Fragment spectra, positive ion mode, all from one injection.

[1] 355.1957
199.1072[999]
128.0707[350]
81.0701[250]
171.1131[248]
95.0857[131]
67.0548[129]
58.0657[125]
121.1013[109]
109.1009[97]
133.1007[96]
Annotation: Candidate ion formulas, none certain: C16H27N4O5+ (83% of fragment height). Low-mass fragments fit 171.1131 C8H15N2O2+, 133.1007 C10H13+, 128.0707 C6H10NO2+, 121.1013 C9H13+, 109.1009 C8H13+, 95.0857 C7H11+, 81.0701 C6H9+, 67.0548 C5H7+, 58.0657 C3H8N+. RT = 9.4 min

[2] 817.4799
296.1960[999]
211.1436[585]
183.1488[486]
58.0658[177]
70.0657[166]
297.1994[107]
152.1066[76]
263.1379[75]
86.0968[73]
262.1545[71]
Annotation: Low-mass fragments fit 152.1066 C9H14NO+, 86.0968 C5H12N+, 70.0657 C4H8N+. RT = 9.4 min

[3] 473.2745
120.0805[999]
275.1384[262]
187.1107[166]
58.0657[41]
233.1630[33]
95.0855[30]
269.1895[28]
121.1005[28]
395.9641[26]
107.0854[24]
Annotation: Candidate ion formulas, none certain: C25H37N4O5+ (78% of fragment height). Low-mass fragments fit 120.0805 C8H10N+. RT = 9.4 min

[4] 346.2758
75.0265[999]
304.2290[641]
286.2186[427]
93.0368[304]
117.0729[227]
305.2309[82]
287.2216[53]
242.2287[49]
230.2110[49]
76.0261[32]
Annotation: Candidate ion formulas, none certain: C19H40NO2S+ (74% of fragment height). Precursor loses C3H6 to 304.2290. RT = 9.4 min

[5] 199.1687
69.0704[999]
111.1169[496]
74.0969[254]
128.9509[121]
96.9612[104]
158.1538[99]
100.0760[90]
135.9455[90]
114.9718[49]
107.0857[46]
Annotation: C12H23O2+; most likely C12H22O2 as [M+H]+. No structure assigned. Estimated probability 0.89. RT = 9.4 min.
Peaks: 69.0704 = C5H9+; 107.0857 = C8H11+ loss of C4H12O2; 111.1169 = C8H15+ loss of C4H8O2

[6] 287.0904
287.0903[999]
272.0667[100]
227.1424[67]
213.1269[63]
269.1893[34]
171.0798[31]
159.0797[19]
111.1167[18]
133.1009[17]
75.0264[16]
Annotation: C16H15O5+; most likely C16H14O5 as [M+H]+. No structure assigned. RT = 9.4 min

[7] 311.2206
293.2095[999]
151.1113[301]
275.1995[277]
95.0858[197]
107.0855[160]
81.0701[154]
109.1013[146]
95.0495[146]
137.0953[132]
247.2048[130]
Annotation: The ion is C18H31O4+. Estimated probability 1.00. RT = 9.4 min.
Peaks: 81.0701 = C6H9+; 95.0495 = C6H7O+; 95.0858 = C7H11+; 107.0855 = C8H11+; 109.1013 = C8H13+; 137.0953 = C9H13O+; 151.1113 = C10H15O+; 247.2048 = C17H27O+ loss of CH2O2 + H2O; 275.1995 = C18H27O2+ loss of 2 H2O

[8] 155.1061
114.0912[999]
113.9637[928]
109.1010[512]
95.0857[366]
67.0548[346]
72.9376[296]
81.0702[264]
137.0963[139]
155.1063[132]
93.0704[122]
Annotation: C9H15O2+; most likely C9H14O2 as [M+H]+. No structure assigned. Some main peaks are unassigned, so the spectrum may be mixed. RT = 9.4 min

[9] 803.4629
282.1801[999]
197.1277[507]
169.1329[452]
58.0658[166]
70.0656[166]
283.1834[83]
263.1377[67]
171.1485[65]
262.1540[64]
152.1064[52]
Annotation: Low-mass fragments fit 70.0656 C4H8N+, 58.0658 C3H8N+. RT = 9.5 min

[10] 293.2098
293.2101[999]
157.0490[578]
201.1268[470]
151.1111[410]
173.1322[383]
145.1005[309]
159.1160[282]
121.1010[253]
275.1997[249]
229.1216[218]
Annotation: The ion is C18H29O3+. Estimated probability 0.98. RT = 9.5 min.
Peaks: 121.1010 = C9H13+; 145.1005 = C11H13+; 151.1111 = C10H15O+; 159.1160 = C12H15+; 173.1322 = C13H17+; 275.1997 = C18H27O2+ loss of H2O; 293.2101 = precursor

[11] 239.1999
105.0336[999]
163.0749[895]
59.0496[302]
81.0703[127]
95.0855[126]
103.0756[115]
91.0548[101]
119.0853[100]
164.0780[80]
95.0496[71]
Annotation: C15H27O2+; most likely C15H26O2 as [M+H]+. No structure assigned. RT = 9.5 min

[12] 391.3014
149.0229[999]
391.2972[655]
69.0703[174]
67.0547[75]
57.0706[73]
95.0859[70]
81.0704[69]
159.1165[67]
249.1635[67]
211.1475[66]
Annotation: Low-mass fragments fit 159.1165 C12H15+, 95.0859 C7H11+, 81.0704 C6H9+, 69.0703 C5H9+, 67.0547 C5H7+. RT = 9.5 min

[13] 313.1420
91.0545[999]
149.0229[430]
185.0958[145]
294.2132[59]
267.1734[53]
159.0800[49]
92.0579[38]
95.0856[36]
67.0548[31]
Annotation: Tentatively Benzyl butyl phthalate, CCCCOC(=O)c1ccccc1C(=O)OCc1ccccc1 or a related isomer (C19H20O4, [M+H]+). Class: Benzene and substituted derivatives. Estimated probability 0.52. RT = 9.5 min.
Peaks: 91.0545 = C7H7+; 149.0229 = C8H5O3+; 159.0800 = C11H11O+; 185.0958 = C13H13O+
Ranked candidates for C19H20O4 [M+H]+: 0.52 Benzyl butyl phthalate, CCCCOC(=O)c1ccccc1C(=O)OCc1ccccc1; 0.48 something else

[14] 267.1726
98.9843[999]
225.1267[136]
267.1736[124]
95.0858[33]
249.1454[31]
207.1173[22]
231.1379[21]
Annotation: The ion is C19H23O+. A better scan would help confirm this. Some main peaks are unassigned, so the spectrum may be mixed. RT = 9.5 min

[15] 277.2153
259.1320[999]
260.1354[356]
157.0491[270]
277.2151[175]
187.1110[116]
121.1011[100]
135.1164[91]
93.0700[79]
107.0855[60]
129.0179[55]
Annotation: Best ion formula, uncertain: C18H29O2+. Some main peaks are unassigned, so the spectrum may be mixed. RT = 9.5 min

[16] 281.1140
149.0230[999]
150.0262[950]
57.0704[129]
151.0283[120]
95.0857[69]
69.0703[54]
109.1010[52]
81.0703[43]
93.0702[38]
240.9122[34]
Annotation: C16H18NaO3+; most likely C16H18O3 as [M+Na]+. No structure assigned. Another ion of the same compound would help confirm this. Estimated probability 0.87. RT = 9.5 min.
Peaks: 57.0704 = C4H9+; 69.0703 = C5H9+; 81.0703 = C6H9+; 95.0857 = C7H11+; 109.1010 = C8H13+; 149.0230 = C8H5O3+

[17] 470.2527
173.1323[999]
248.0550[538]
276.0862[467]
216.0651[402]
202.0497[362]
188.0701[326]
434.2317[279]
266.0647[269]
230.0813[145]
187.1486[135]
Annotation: C27H36NO6+; most likely C27H35NO6 as [M+H]+. No structure assigned. Estimated probability 0.81. RT = 9.6 min.
Peaks: 173.1323 = C13H17+; 187.1486 = C14H19+; 188.0701 = C11H10NO2+; 202.0497 = C11H8NO3+; 216.0651 = C12H10NO3+; 230.0813 = C13H12NO3+; 248.0550 = C12H10NO5+; 266.0647 = C12H12NO6+; 276.0862 = C14H14NO5+; 434.2317 = C27H32NO4+ loss of 2 H2O

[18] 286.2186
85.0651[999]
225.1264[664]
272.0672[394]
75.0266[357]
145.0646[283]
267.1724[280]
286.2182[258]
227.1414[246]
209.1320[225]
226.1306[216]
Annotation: Low-mass fragments fit 85.0651 C5H9O+. RT = 9.6 min

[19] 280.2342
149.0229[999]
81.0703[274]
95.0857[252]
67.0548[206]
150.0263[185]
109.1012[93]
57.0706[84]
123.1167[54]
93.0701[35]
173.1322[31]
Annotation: The ion is C18H31O2+. The selected precursor is its M+1 isotope peak. RT = 9.6 min

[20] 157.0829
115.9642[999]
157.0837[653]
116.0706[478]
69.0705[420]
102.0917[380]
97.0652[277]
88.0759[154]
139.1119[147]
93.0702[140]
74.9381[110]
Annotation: Best ion formula, uncertain: C6H14NaO3+. Another ion of the same compound would help confirm this. Some main peaks are unassigned, so the spectrum may be mixed. RT = 9.6 min

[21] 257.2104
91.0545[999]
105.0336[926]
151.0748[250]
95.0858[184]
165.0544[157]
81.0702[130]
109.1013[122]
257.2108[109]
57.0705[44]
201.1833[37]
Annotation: C15H29O3+; most likely C15H28O3 as [M+H]+. No structure assigned. Estimated probability 0.74. RT = 9.6 min.
Peaks: 57.0705 = C4H9+; 81.0702 = C6H9+; 91.0545 = C7H7+; 95.0858 = C7H11+; 109.1013 = C8H13+; 257.2108 = precursor

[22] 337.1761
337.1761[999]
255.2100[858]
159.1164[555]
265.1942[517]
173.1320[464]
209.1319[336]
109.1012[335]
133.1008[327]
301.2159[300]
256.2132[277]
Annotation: The ion is C20H26NaO3+. Another ion of the same compound would help confirm this. Estimated probability 0.95. RT = 9.6 min.
Peaks: 109.1012 = C8H13+; 133.1008 = C10H13+; 159.1164 = C12H15+; 173.1320 = C13H17+; 209.1319 = C16H17+; 337.1761 = precursor

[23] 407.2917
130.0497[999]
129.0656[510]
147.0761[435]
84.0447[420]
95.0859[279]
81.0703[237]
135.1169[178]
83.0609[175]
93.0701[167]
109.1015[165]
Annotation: Candidate ion formulas, none certain: C20H43N2O4S+ (100% of fragment height). If right, neutral C20H42N2O4S, [M+H]+. Under C20H43N2O4S+: fragment formulas: 147.0761 C5H11N2O3+, 135.1169 C10H15+, 130.0497 C5H8NO3+, 129.0656 C5H9N2O2+, 109.1015 C8H13+, 95.0859 C7H11+, 93.0701 C7H9+, 84.0447 C4H6NO+, 83.0609 C4H7N2+, 81.0703 C6H9+. RT = 9.7 min

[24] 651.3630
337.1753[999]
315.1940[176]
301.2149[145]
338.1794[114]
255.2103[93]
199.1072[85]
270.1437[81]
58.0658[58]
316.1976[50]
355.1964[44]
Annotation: The ion is C40H52NaO6+. Another ion of the same compound would help confirm this. RT = 9.7 min

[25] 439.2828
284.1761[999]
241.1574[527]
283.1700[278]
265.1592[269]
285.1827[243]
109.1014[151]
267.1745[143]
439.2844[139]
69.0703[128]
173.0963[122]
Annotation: Best ion formula, uncertain: C28H39O4+. Estimated probability 0.87. RT = 9.7 min.
Peaks: 69.0703 = C5H9+; 109.1014 = C8H13+; 173.0963 = C12H13O+; 265.1592 = C19H21O+; 267.1745 = C19H23O+; 283.1700 = C19H23O2+; 284.1761 = C19H24O2+•; 439.2844 = precursor

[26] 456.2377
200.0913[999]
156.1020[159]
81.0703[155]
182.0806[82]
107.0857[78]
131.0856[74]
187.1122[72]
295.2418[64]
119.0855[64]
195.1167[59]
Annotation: Candidate ion formulas, none certain: C26H34NO6+ (100% of fragment height). Low-mass fragments fit 156.1020 C8H14NO2+, 131.0856 C10H11+, 119.0855 C9H11+, 107.0857 C8H11+, 81.0703 C6H9+. RT = 9.7 min

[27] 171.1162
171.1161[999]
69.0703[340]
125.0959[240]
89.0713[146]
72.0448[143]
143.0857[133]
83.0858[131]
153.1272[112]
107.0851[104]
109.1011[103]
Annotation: Best ion formula, uncertain: C13H15+. RT = 9.7 min

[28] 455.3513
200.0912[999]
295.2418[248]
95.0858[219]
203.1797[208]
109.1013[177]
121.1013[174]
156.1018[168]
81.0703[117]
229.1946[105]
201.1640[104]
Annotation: The ion is C30H47O3+. Estimated probability 0.92. RT = 9.7 min.
Peaks: 81.0703 = C6H9+; 95.0858 = C7H11+; 109.1013 = C8H13+; 121.1013 = C9H13+; 201.1640 = C15H21+; 203.1797 = C15H23+; 229.1946 = C17H25+; 295.2418 = C22H31+

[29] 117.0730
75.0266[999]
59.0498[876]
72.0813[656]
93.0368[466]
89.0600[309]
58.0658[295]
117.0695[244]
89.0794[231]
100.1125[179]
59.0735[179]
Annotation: Precursor loses CO to 89.0794, C3H6 to 75.0266. RT = 9.7 min

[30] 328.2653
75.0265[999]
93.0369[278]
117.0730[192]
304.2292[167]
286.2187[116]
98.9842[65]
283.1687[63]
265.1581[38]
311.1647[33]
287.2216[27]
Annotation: Candidate ion formulas, none certain: C19H38NOS+ (56% of fragment height). Precursor loses C3H6 to 286.2187. RT = 9.7 min

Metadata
Organisms in the study include: Bacteria, Fungi
Instrument: Q Exactive Plus
Study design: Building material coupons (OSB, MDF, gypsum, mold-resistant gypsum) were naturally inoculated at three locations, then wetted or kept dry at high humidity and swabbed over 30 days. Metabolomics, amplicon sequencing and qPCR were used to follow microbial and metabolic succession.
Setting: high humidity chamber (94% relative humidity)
Material: building material coupon swab
Study: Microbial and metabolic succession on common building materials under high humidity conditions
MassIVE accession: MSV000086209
